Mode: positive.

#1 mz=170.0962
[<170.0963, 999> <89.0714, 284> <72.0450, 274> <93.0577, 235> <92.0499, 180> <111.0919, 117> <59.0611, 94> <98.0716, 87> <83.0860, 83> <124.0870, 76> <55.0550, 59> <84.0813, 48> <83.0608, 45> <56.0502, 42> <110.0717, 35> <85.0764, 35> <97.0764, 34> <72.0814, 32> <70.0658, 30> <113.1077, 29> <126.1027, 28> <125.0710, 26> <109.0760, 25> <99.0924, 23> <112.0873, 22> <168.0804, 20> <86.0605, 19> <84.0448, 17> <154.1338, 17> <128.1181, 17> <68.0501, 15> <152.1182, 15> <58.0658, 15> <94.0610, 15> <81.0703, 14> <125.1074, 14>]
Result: The ion is C12H12N+. Retention time: 4.2 min.

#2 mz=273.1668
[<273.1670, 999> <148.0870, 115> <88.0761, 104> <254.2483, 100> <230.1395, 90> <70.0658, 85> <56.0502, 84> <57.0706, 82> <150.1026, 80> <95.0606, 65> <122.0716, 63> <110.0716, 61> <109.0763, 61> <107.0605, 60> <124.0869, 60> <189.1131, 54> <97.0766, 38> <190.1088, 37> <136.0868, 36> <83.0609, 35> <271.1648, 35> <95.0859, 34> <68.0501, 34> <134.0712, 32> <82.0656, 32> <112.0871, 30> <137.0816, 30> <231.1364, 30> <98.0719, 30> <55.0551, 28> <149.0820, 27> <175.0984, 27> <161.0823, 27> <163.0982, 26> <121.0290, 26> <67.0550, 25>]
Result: Best ion formula, uncertain: C10H21N6O3+. This spectrum alone may not be enough to confirm it. Confidence 0.58. Retention time: 4.4 min.
Annotated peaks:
273.1670: C10H21N6O3+ (precursor)
190.1088: C9H12N5+ loss of CH9NO3
175.0984: C9H11N4+ loss of CH10N2O3
163.0982: C8H11N4+ loss of C2H10N2O3
161.0823: C8H9N4+ loss of C2H12N2O3
150.1026: C8H12N3+ loss of C2H9N3O3
149.0820: C7H9N4+ loss of C3H12N2O3
148.0870: C8H10N3+ loss of C2H11N3O3
136.0868: C7H10N3+ loss of C3H11N3O3
134.0712: C7H8N3+ loss of C3H13N3O3
124.0869: C6H10N3+ loss of C4H11N3O3
122.0716: C6H8N3+ loss of C4H13N3O3
112.0871: C5H10N3+ loss of C5H11N3O3
110.0716: C5H8N3+ loss of C5H13N3O3
109.0763: C6H9N2+ loss of C4H12N4O3
107.0605: C6H7N2+ loss of C4H14N4O3
98.0719: C4H8N3+ loss of C6H13N3O3
97.0766: C5H9N2+ loss of C5H12N4O3
95.0606: C5H7N2+ loss of C5H14N4O3
88.0761: C4H10NO+ loss of C6H11N5O2
83.0609: C4H7N2+ loss of C6H14N4O3
82.0656: C5H8N+ loss of C5H13N5O3
70.0658: C4H8N+
68.0501: C4H6N+
67.0550: C5H7+
57.0706: C4H9+
56.0502: C3H6N+
55.0551: C4H7+
Candidates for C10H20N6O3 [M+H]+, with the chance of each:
NC(N)=NCCCC(N)C(=O)NCC(=O)NCC=O 9%
CC(=O)NC(CCCN=C(N)N)C(=O)NCC(N)=O (in silico) 7%
NCC(=O)NC(CCCN=C(N)N)C(=O)NCC=O 3%
not listed 81%

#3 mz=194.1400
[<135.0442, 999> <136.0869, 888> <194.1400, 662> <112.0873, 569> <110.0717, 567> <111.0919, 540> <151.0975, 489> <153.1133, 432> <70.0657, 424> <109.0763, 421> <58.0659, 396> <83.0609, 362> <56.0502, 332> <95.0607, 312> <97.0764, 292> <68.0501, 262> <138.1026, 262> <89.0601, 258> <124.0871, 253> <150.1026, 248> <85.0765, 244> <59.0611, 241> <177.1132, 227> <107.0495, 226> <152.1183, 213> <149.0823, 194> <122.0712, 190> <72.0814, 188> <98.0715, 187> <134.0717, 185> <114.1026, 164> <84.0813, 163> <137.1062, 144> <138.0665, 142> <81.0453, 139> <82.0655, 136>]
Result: Best ion formula, uncertain: C9H16N5+. Confidence 0.83. Retention time: 4.3 min.
Annotated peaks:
194.1400: C9H16N5+ (precursor)
153.1133: C7H13N4+ loss of C2H3N
152.1183: C8H14N3+ loss of CH2N2
151.0975: C7H11N4+ loss of C2H5N
150.1026: C8H12N3+ loss of CH4N2
149.0823: C7H9N4+ loss of C2H7N
138.1026: C7H12N3+ loss of C2H4N2
136.0869: C7H10N3+ loss of C2H6N2
134.0717: C7H8N3+ loss of C2H8N2
124.0871: C6H10N3+ loss of C3H6N2
122.0712: C6H8N3+ loss of C3H8N2
114.1026: C5H12N3+ loss of C4H4N2
112.0873: C5H10N3+ loss of C4H6N2
111.0919: C6H11N2+ loss of C3H5N3
110.0717: C5H8N3+ loss of C4H8N2
109.0763: C6H9N2+ loss of C3H7N3
98.0715: C4H8N3+ loss of C5H8N2
97.0764: C5H9N2+ loss of C4H7N3
95.0607: C5H7N2+ loss of C4H9N3
85.0765: C4H9N2+ loss of C5H7N3
84.0813: C5H10N+ loss of C4H6N4
83.0609: C4H7N2+ loss of C5H9N3
82.0655: C5H8N+ loss of C4H8N4
81.0453: C4H5N2+ loss of C5H11N3
72.0814: C4H10N+ loss of C5H6N4
70.0657: C4H8N+ loss of C5H8N4
68.0501: C4H6N+ loss of C5H10N4
59.0611: C2H7N2+ loss of C7H9N3
58.0659: C3H8N+ loss of C6H8N4
56.0502: C3H6N+ loss of C6H10N4

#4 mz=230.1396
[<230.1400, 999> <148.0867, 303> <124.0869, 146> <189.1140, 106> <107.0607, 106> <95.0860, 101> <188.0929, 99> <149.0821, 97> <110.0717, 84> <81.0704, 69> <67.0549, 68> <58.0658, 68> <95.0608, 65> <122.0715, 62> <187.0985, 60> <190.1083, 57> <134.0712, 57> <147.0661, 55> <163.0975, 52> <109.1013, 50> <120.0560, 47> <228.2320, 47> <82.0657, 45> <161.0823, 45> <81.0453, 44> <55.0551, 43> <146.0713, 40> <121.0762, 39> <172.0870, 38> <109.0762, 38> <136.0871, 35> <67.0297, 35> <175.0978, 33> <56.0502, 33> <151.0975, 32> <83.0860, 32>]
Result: Best ion formula, uncertain: C12H16N5+. A better scan would help confirm this. Confidence 0.79. Retention time: 4.3 min.
Annotated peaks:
230.1400: C12H16N5+ (precursor)
190.1083: C9H12N5+ loss of C3H4
189.1140: C10H13N4+ loss of C2H3N
188.0929: C9H10N5+ loss of C3H6
187.0985: C10H11N4+ loss of C2H5N
175.0978: C9H11N4+ loss of C3H5N
172.0870: C10H10N3+ loss of C2H6N2
163.0975: C8H11N4+ loss of C4H5N
161.0823: C8H9N4+ loss of C4H7N
151.0975: C7H11N4+ loss of C5H5N
149.0821: C7H9N4+ loss of C5H7N
148.0867: C8H10N3+ loss of C4H6N2
147.0661: C7H7N4+ loss of C5H9N
146.0713: C8H8N3+ loss of C4H8N2
136.0871: C7H10N3+ loss of C5H6N2
134.0712: C7H8N3+ loss of C5H8N2
124.0869: C6H10N3+ loss of C6H6N2
122.0715: C6H8N3+ loss of C6H8N2
121.0762: C7H9N2+ loss of C5H7N3
120.0560: C6H6N3+ loss of C6H10N2
110.0717: C5H8N3+ loss of C7H8N2
109.1013: C8H13+ loss of C4H3N5
109.0762: C6H9N2+ loss of C6H7N3
107.0607: C6H7N2+ loss of C6H9N3
95.0860: C7H11+ loss of C5H5N5
95.0608: C5H7N2+ loss of C7H9N3
83.0860: C6H11+ loss of C6H5N5
82.0657: C5H8N+ loss of C7H8N4
81.0704: C6H9+ loss of C6H7N5
81.0453: C4H5N2+ loss of C8H11N3
67.0549: C5H7+ loss of C7H9N5
67.0297: C3H3N2+ loss of C9H13N3
58.0658: C3H8N+ loss of C9H8N4
56.0502: C3H6N+ loss of C9H10N4
55.0551: C4H7+ loss of C8H9N5

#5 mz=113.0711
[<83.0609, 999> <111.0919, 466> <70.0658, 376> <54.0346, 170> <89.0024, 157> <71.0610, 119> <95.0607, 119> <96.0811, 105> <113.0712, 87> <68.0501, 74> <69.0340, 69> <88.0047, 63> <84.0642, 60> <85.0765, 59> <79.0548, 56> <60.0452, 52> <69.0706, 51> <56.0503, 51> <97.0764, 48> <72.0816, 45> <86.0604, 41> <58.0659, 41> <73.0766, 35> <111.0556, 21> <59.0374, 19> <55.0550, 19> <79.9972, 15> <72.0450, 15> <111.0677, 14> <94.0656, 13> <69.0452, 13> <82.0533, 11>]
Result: Ion C5H9N2O+, likely [M+H]+ of C5H8N2O; structure open. Confidence 0.74. Retention time: 4.2 min.
Annotated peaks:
113.0712: C5H9N2O+ (precursor)
95.0607: C5H7N2+ loss of H2O
86.0604: C4H8NO+ loss of HCN
85.0765: C4H9N2+ loss of CO
83.0609: C4H7N2+ loss of CH2O
71.0610: C3H7N2+ loss of C2H2O
70.0658: C4H8N+ loss of HNCO
69.0340: C4H5O+ loss of CH4N2
68.0501: C4H6N+ loss of CH3NO
60.0452: C2H6NO+ loss of C3H3N
58.0659: C3H8N+ loss of C2HNO
56.0503: C3H6N+ loss of C2H3NO
54.0346: C3H4N+ loss of C2H5NO
Candidates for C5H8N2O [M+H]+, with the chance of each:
2H-pyrimidin-1-ylmethanol, OCN1C=CC=NC1 5%
3-(2-oxoethylamino)propanenitrile, N#CCCNCC=O 5%
not listed 90%

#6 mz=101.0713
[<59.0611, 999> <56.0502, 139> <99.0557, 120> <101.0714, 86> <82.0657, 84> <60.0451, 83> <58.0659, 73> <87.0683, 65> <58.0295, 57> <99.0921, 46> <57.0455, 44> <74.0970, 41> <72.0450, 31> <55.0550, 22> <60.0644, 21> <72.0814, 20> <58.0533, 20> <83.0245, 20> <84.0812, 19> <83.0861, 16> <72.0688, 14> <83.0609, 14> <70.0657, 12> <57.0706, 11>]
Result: Ion C4H9N2O+, likely [M+H]+ of C4H8N2O; structure open. Confidence 0.82. Retention time: 4.2 min.
Annotated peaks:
101.0714: C4H9N2O+ (precursor)
60.0451: C2H6NO+ loss of C2H3N
59.0611: C2H7N2+ loss of C2H2O
58.0659: C3H8N+ loss of HNCO
58.0295: C2H4NO+ loss of C2H5N
57.0455: C2H5N2+ loss of C2H4O
56.0502: C3H6N+ loss of CH3NO

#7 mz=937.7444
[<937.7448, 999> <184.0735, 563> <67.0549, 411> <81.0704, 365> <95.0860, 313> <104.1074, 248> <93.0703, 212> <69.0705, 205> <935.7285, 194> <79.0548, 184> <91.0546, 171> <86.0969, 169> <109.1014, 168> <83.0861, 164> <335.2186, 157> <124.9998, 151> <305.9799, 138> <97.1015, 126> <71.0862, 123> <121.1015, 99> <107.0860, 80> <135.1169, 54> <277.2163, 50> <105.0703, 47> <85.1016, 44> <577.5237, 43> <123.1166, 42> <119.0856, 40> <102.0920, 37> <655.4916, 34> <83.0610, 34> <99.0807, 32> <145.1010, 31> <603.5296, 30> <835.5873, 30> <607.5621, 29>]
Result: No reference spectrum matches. Formula: undetermined. Low-mass fragments fit 145.1010 C11H13+, 135.1169 C10H15+, 123.1166 C9H15+, 121.1015 C9H13+, 119.0856 C9H11+, 109.1014 C8H13+, 107.0860 C8H11+, 105.0703 C8H9+, 104.1074 C5H14NO+, 102.0920 C5H12NO+, 99.0807 C6H11O+, 97.1015 C7H13+, 95.0860 C7H11+, 93.0703 C7H9+, 91.0546 C7H7+, 86.0969 C5H12N+, 85.1016 C6H13+, 83.0861 C6H11+, 83.0610 C4H7N2+, 81.0704 C6H9+, 79.0548 C6H7+, 71.0862 C5H11+, 69.0705 C5H9+, 67.0549 C5H7+. Often a marker: 104.1074 (choline), 91.0546 (benzyl or tropylium); isomers are possible. Retention time: 4.5 min.

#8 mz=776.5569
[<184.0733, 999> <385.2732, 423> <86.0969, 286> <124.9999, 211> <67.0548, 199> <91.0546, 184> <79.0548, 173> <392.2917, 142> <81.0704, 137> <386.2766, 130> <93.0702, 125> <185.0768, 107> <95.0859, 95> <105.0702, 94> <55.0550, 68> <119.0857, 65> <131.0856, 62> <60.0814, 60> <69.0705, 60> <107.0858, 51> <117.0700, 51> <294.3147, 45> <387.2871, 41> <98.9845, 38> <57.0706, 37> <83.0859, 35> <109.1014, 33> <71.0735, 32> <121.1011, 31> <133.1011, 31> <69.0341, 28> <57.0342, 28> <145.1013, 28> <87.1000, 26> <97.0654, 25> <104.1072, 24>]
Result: Best ion formula, uncertain: C45H79NO7P+. Class: Glycerophospholipids. Confidence 0.85. Retention time: 4.2 min.
Annotated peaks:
392.2917: C24H40O4+•
385.2732: C18H42O6P+
184.0733: C5H15NO4P+
131.0856: C10H11+
124.9999: C2H6O4P+
119.0857: C9H11+
117.0700: C9H9+
107.0858: C8H11+
105.0702: C8H9+
95.0859: C7H11+
93.0702: C7H9+
91.0546: C7H7+
86.0969: C5H12N+
81.0704: C6H9+
79.0548: C6H7+
69.0705: C5H9+
67.0548: C5H7+
60.0814: C3H10N+
55.0550: C4H7+

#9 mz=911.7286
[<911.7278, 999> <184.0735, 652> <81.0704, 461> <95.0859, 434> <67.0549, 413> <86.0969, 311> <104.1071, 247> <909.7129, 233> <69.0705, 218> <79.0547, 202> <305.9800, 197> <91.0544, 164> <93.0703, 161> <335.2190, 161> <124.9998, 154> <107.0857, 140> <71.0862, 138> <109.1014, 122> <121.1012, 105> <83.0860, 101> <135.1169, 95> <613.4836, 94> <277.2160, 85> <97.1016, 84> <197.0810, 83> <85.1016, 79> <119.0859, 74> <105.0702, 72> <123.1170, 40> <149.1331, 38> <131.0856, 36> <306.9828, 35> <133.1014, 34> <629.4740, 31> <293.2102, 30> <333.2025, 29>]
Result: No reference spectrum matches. Formula: undetermined. Low-mass fragments fit 149.1331 C11H17+, 135.1169 C10H15+, 133.1014 C10H13+, 131.0856 C10H11+, 123.1170 C9H15+, 121.1012 C9H13+, 119.0859 C9H11+, 109.1014 C8H13+, 107.0857 C8H11+, 105.0702 C8H9+, 104.1071 C5H14NO+, 97.1016 C7H13+, 95.0859 C7H11+, 93.0703 C7H9+, 91.0544 C7H7+, 86.0969 C5H12N+, 85.1016 C6H13+, 83.0860 C6H11+, 81.0704 C6H9+, 79.0547 C6H7+, 71.0862 C5H11+, 69.0705 C5H9+, 67.0549 C5H7+. Often a marker: 104.1071 (choline), 91.0544 (benzyl or tropylium); isomers are possible. Retention time: 4.4 min.

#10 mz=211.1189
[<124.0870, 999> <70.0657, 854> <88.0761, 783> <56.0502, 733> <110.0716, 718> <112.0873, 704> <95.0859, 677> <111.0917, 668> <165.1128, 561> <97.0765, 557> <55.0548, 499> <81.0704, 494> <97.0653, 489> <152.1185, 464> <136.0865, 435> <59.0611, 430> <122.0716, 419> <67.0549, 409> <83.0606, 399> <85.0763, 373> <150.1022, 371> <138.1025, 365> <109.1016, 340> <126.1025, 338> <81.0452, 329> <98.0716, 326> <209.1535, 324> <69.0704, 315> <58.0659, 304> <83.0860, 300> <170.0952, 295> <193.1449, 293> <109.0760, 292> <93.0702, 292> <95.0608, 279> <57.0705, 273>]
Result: Best ion formula, uncertain: C9H15N4O2+. This spectrum alone may not be enough to confirm it. Confidence 0.83. Retention time: 4.2 min.
Annotated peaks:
152.1185: C8H14N3+ loss of CHNO2
150.1022: C8H12N3+ loss of CH3NO2
138.1025: C7H12N3+ loss of C2H3NO2
136.0865: C7H10N3+ loss of C2H5NO2
126.1025: C6H12N3+ loss of C3H3NO2
124.0870: C6H10N3+ loss of C3H5NO2
122.0716: C6H8N3+ loss of C3H7NO2
112.0873: C5H10N3+ loss of C4H5NO2
111.0917: C6H11N2+ loss of C3H4N2O2
110.0716: C5H8N3+ loss of C4H7NO2
109.0760: C6H9N2+ loss of C3H6N2O2
98.0716: C4H8N3+ loss of C5H7NO2
97.0765: C5H9N2+ loss of C4H6N2O2
97.0653: C6H9O+ loss of C3H6N4O
95.0859: C7H11+ loss of C2H4N4O2
95.0608: C5H7N2+ loss of C4H8N2O2
93.0702: C7H9+ loss of C2H6N4O2
88.0761: C4H10NO+ loss of C5H5N3O
85.0763: C4H9N2+ loss of C5H6N2O2
83.0860: C6H11+ loss of C3H4N4O2
83.0606: C4H7N2+ loss of C5H8N2O2
81.0704: C6H9+ loss of C3H6N4O2
81.0452: C4H5N2+ loss of C5H10N2O2
70.0657: C4H8N+ loss of C5H7N3O2
69.0704: C5H9+ loss of C4H6N4O2
67.0549: C5H7+ loss of C4H8N4O2
59.0611: C2H7N2+ loss of C7H8N2O2
58.0659: C3H8N+ loss of C6H7N3O2
57.0705: C4H9+ loss of C5H6N4O2
56.0502: C3H6N+ loss of C6H9N3O2
55.0548: C4H7+ loss of C5H8N4O2

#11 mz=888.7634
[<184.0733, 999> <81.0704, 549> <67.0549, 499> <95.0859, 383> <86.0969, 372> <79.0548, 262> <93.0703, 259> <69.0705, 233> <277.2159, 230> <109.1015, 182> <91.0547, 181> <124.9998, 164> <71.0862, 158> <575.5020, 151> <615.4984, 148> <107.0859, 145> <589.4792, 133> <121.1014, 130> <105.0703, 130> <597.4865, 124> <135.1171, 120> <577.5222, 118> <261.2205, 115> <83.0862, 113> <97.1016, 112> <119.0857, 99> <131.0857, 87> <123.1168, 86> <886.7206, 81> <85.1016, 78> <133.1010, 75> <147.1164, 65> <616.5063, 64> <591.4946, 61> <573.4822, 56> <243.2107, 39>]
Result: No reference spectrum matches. Formula: undetermined. Low-mass fragments fit 135.1171 C10H15+, 133.1010 C10H13+, 131.0857 C10H11+, 123.1168 C9H15+, 121.1014 C9H13+, 119.0857 C9H11+, 109.1015 C8H13+, 107.0859 C8H11+, 105.0703 C8H9+, 97.1016 C7H13+, 95.0859 C7H11+, 93.0703 C7H9+, 91.0547 C7H7+, 86.0969 C5H12N+, 85.1016 C6H13+, 83.0862 C6H11+, 81.0704 C6H9+, 79.0548 C6H7+, 71.0862 C5H11+, 69.0705 C5H9+, 67.0549 C5H7+. Often a marker: 91.0547 (benzyl or tropylium); isomers are possible. Retention time: 4.5 min.

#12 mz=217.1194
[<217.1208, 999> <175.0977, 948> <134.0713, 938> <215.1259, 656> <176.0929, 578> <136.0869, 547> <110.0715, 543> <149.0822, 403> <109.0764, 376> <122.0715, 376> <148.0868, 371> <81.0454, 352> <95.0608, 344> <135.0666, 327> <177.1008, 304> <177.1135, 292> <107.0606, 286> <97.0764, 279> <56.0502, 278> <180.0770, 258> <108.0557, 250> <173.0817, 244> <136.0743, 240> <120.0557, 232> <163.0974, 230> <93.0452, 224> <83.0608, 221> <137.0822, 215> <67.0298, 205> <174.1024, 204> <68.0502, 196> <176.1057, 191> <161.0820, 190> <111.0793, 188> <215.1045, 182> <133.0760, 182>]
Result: Best ion formula, uncertain: C10H13N6+. Confidence 0.53. Retention time: 4.3 min.
Annotated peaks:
217.1208: C10H13N6+ (precursor)
176.1057: C9H12N4+•
176.0929: C8H10N5+ loss of C2H3N
175.0977: C9H11N4+ loss of CH2N2
173.0817: C9H9N4+ loss of CH4N2
163.0974: C8H11N4+ loss of C2H2N2
161.0820: C8H9N4+ loss of C2H4N2
149.0822: C7H9N4+ loss of C3H4N2
148.0868: C8H10N3+ loss of C2H3N3
137.0822: C6H9N4+ loss of C4H4N2
136.0869: C7H10N3+ loss of C3H3N3
135.0666: C6H7N4+ loss of C4H6N2
134.0713: C7H8N3+ loss of C3H5N3
133.0760: C8H9N2+ loss of C2H4N4
122.0715: C6H8N3+ loss of C4H5N3
120.0557: C6H6N3+ loss of C4H7N3
110.0715: C5H8N3+ loss of C5H5N3
109.0764: C6H9N2+ loss of C4H4N4
108.0557: C5H6N3+ loss of C5H7N3
107.0606: C6H7N2+ loss of C4H6N4
97.0764: C5H9N2+ loss of C5H4N4
95.0608: C5H7N2+ loss of C5H6N4
93.0452: C5H5N2+ loss of C5H8N4
83.0608: C4H7N2+ loss of C6H6N4
81.0454: C4H5N2+ loss of C6H8N4
68.0502: C4H6N+ loss of C6H7N5
67.0298: C3H3N2+ loss of C7H10N4
56.0502: C3H6N+ loss of C7H7N5

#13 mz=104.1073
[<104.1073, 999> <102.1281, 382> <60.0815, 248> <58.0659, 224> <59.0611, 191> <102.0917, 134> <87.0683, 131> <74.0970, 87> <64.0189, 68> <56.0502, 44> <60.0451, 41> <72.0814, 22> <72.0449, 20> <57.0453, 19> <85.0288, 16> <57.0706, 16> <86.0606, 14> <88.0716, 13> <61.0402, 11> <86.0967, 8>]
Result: Best ion formula, uncertain: C5H14NO+. Retention time: 4.1 min.

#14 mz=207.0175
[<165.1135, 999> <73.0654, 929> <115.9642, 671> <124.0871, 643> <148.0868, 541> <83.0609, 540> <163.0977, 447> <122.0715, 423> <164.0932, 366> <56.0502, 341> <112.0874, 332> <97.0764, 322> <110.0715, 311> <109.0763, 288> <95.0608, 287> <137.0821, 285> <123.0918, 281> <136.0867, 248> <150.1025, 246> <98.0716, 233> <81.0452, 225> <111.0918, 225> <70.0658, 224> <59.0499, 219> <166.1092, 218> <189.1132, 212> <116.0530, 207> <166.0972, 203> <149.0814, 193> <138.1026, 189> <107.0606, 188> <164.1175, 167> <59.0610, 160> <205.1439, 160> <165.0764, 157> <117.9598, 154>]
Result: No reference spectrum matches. Formula: undetermined. Low-mass fragments fit 95.0608 C5H7N2+, 83.0609 C4H7N2+, 81.0452 C4H5N2+, 70.0658 C4H8N+, 59.0610 C2H7N2+, 59.0499 C3H7O+, 56.0502 C3H6N+. Often a marker: 70.0658 (proline immonium); isomers are possible. Retention time: 4.3 min.

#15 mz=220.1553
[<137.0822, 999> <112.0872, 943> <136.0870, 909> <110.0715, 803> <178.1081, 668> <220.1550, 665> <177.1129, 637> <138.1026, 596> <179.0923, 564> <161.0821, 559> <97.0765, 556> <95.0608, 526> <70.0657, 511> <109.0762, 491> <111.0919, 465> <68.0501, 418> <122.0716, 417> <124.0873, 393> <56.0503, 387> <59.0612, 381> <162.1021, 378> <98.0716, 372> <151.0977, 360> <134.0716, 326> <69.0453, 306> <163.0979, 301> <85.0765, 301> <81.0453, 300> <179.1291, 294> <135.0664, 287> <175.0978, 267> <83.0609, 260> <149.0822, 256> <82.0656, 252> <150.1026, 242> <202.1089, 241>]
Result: Best ion formula, uncertain: C11H18N5+. Confidence 0.52. Retention time: 4.2 min.
Annotated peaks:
220.1550: C11H18N5+ (precursor)
179.1291: C9H15N4+ loss of C2H3N
175.0978: C9H11N4+ loss of C2H7N
163.0979: C8H11N4+ loss of C3H7N
162.1021: C9H12N3+ loss of C2H6N2
161.0821: C8H9N4+ loss of C3H9N
151.0977: C7H11N4+ loss of C4H7N
150.1026: C8H12N3+ loss of C3H6N2
149.0822: C7H9N4+ loss of C4H9N
138.1026: C7H12N3+ loss of C4H6N2
137.0822: C6H9N4+ loss of C5H9N
136.0870: C7H10N3+ loss of C4H8N2
135.0664: C6H7N4+ loss of C5H11N
134.0716: C7H8N3+ loss of C4H10N2
124.0873: C6H10N3+ loss of C5H8N2
122.0716: C6H8N3+ loss of C5H10N2
112.0872: C5H10N3+ loss of C6H8N2
111.0919: C6H11N2+ loss of C5H7N3
110.0715: C5H8N3+ loss of C6H10N2
109.0762: C6H9N2+ loss of C5H9N3
98.0716: C4H8N3+ loss of C7H10N2
97.0765: C5H9N2+ loss of C6H9N3
95.0608: C5H7N2+ loss of C6H11N3
85.0765: C4H9N2+ loss of C7H9N3
83.0609: C4H7N2+ loss of C7H11N3
82.0656: C5H8N+ loss of C6H10N4
81.0453: C4H5N2+ loss of C7H13N3
70.0657: C4H8N+ loss of C7H10N4
69.0453: C3H5N2+ loss of C8H13N3
68.0501: C4H6N+ loss of C7H12N4
59.0612: C2H7N2+ loss of C9H11N3
56.0503: C3H6N+ loss of C8H12N4

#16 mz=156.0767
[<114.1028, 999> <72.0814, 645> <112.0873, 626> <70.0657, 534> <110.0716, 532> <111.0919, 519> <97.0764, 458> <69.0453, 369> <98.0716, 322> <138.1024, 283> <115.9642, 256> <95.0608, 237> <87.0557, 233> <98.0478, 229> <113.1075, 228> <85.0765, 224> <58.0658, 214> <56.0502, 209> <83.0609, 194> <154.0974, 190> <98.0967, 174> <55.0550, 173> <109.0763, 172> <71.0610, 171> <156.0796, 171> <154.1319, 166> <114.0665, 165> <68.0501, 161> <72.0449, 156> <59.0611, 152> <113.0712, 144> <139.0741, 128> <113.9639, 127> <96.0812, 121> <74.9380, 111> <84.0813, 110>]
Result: The ion is C6H10N3O2+. Confidence 0.93. Retention time: 4.2 min.
Annotated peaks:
139.0741: C6H9N3O+•
114.0665: C4H8N3O+ loss of C2H2O
113.0712: C5H9N2O+ loss of HNCO
112.0873: C5H10N3+ loss of CO2
110.0716: C5H8N3+ loss of CH2O2
98.0716: C4H8N3+ loss of C2H2O2
97.0764: C5H9N2+ loss of CHNO2
95.0608: C5H7N2+ loss of CH3NO2
87.0557: C3H7N2O+ loss of C3H3NO
85.0765: C4H9N2+ loss of C2HNO2
84.0813: C5H10N+ loss of CN2O2
83.0609: C4H7N2+ loss of C2H3NO2
72.0814: C4H10N+ loss of C2N2O2
72.0449: C3H6NO+ loss of C3H4N2O
71.0610: C3H7N2+ loss of C3H3NO2
70.0657: C4H8N+ loss of C2H2N2O2
69.0453: C3H5N2+ loss of C3H5NO2
68.0501: C4H6N+ loss of C2H4N2O2
59.0611: C2H7N2+ loss of C4H3NO2
58.0658: C3H8N+ loss of C3H2N2O2
56.0502: C3H6N+ loss of C3H4N2O2
55.0550: C4H7+ loss of C2H3N3O2

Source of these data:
Organism or sample type: Mus musculus
MS platform: Q Exactive
Study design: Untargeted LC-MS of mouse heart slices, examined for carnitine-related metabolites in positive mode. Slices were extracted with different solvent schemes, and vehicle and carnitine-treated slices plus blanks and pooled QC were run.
Sample metadata: method: C8 column, positive mode, Q Exactive; extract: methanol-water (1:1); latitude and longitude as deposited: 35.19 N, 97.44 W; material: heart slices
Data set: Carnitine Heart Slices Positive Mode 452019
